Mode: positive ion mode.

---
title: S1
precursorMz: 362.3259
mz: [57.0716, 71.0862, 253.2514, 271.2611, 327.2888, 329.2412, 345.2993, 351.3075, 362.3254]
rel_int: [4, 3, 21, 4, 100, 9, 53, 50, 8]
ann: [null, null, "C17H33O+ (loss of C3H11NO3)", "C17H35O2+ (loss of C3H9NO2)", "C20H39O3+ (loss of H2O + NH3)", null, "C20H41O4+ (loss of NH3)", null, "C20H44NO4+ precursor"]
Probably MG 17:0, C20H40O4, as [M+NH4]+. Eluted at 3.2 min.

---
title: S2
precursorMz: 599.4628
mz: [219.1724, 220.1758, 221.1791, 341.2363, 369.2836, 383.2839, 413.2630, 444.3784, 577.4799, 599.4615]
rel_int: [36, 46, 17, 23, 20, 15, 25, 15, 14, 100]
Tentative composition C36H64NaO5+. This ion alone may not settle the call. Eluted at 3.2 min.

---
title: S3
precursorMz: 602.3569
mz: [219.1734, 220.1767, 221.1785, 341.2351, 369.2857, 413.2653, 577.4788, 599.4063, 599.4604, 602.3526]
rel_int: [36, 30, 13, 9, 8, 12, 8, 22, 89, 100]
Tentative composition C34H49N3NaO5+. This ion alone may not settle the call. Eluted at 3.2 min.

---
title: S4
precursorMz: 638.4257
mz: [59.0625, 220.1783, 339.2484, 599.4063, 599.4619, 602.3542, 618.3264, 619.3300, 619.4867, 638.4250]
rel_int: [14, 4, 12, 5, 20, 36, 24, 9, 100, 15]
Tentative composition C36H56N5O5+. This ion alone may not settle the call. Some main peaks are unassigned, so the spectrum may be mixed. Eluted at 3.2 min.

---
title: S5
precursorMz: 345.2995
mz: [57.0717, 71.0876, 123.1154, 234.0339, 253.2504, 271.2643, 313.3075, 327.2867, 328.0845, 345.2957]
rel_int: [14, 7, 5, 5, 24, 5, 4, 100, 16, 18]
ann: [null, null, null, null, "C17H33O+ (loss of C3H8O3)", null, null, "C20H39O3+ (loss of H2O)", null, "C20H41O4+ precursor"]
A weak lead: MG 17:0, C20H40O4, [M+H]+. This scan alone may not settle the call. Eluted at 3.3 min.

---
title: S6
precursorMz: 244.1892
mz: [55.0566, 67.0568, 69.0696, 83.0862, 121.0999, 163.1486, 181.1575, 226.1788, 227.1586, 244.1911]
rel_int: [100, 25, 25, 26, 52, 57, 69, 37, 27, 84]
The ion is C13H26NO3+. This scan alone may not settle the call. Eluted at 3.3 min.

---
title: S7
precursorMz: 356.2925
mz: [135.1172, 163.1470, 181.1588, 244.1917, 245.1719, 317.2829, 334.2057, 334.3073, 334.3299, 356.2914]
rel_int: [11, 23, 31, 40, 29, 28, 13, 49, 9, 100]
The ion is C22H39NNaO+. This ion alone may not settle the call. Eluted at 3.3 min.

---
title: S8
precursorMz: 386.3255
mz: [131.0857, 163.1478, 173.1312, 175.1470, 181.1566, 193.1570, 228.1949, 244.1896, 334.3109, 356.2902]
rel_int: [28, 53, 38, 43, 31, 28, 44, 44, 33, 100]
ann: ["C10H11+", "C12H19+", "C13H17+", "C13H19+", null, "C13H21O+ (loss of C9H23NO3)", "C13H26NO2+ (loss of C9H18O2)", "C13H26NO3+ (loss of C9H18O)", null, null]
Tentative composition C22H44NO4+. This scan alone may not settle the call. Eluted at 3.3 min.

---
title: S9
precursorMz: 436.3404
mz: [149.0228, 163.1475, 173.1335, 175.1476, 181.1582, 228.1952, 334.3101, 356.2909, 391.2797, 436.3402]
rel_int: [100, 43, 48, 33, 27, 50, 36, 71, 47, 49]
ann: ["C8H5O3+", "C12H19+", null, "C13H19+", "C12H21O+", "C13H26NO2+", "C22H40NO+ (loss of C4H6O3)", null, null, "C26H46NO4+ precursor"]
Tentative composition C26H46NO4+. Class: Benzene and substituted derivatives. Eluted at 3.3 min.
Structure candidates for C26H42O4 [M+NH4]+, most likely first: Diisononyl phthalate, CC(C)CCCCCCOC(=O)c1ccccc1C(=O)OCCCCCCC(C)C 0.07; Dinonyl phthalate, CCCCCCCCCOC(=O)c1ccccc1C(=O)OCCCCCCCCC 0.05; Octyl decyl phthalate, CCCCCCCCCCOC(=O)c1ccccc1C(=O)OCCCCCCCC 0.05; 2-octadecoxycarbonylbenzoic acid, CCCCCCCCCCCCCCCCCCOC(=O)c1ccccc1C(=O)O 0.03; not listed 0.80

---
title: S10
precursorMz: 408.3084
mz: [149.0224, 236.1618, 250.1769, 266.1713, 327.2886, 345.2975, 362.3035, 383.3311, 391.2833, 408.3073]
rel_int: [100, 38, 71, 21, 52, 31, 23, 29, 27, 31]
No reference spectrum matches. Candidate ion formulas, none certain: C22H43NNaO4+ (87% of fragment height). Losses from the precursor: NH3 to 391.2833, CH2O2 to 362.3035. Eluted at 3.4 min.

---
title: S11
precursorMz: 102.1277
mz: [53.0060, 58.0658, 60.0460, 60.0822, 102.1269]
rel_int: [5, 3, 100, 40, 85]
Tentative composition C6H16N+. Eluted at 3.5 min.

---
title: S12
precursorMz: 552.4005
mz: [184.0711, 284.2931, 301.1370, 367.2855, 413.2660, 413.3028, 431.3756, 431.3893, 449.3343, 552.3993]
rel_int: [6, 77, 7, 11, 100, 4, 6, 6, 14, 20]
ann: [null, "C18H38NO+", null, null, "C19H42O7P+ (loss of C9H17N)", "C20H46O6P+ (loss of C8H13NO)", null, null, null, "C28H59NO7P+ precursor"]
Tentative composition C28H59NO7P+. Class: Glycerophospholipids. Eluted at 3.5 min.
Structure candidates for C28H58NO7P [M+H]+, most likely first: CC(C)CCCCCCCCCCCCCC(C)CC(=O)OCC(O)COP(=O)([O-])OCC[N+](C)(C)C 0.06; not listed 0.94

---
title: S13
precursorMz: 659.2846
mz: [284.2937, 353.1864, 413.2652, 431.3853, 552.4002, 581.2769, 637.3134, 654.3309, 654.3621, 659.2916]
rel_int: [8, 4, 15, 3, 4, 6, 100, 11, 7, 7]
Tentative composition C33H50NaO8P2+. Some main peaks are unassigned, so the spectrum may be mixed. Eluted at 3.5 min.

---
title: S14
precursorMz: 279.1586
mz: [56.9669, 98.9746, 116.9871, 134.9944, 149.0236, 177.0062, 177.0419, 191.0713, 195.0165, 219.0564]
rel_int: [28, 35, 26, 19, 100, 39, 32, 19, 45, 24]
The ion is C16H23O4+. Possibly formed in the source. Some main peaks are unassigned, so the spectrum may be mixed. Eluted at 3.5 min.

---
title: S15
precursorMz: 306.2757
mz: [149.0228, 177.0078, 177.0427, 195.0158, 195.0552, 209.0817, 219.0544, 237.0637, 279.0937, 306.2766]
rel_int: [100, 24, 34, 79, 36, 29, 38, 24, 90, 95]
The ion is C18H37NNaO+. This ion alone may not settle the call. Some main peaks are unassigned, so the spectrum may be mixed. Eluted at 3.5 min.

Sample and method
Organism: Homo sapiens
Material: plasma
Study: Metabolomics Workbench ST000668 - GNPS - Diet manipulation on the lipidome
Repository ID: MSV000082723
